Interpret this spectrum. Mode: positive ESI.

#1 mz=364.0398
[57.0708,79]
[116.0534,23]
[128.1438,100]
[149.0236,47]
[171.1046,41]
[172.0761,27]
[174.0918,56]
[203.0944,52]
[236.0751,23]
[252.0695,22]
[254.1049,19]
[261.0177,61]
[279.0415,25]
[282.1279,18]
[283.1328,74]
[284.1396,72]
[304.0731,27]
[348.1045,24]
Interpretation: Low-mass fragments fit 128.1438 C8H18N+, 57.0708 C4H9+. No formula scored well. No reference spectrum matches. Retention 1881 s.

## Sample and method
Source given for the study: environmental samples
Material: fracking fluid
Method: amino acid targeted analysis
Study: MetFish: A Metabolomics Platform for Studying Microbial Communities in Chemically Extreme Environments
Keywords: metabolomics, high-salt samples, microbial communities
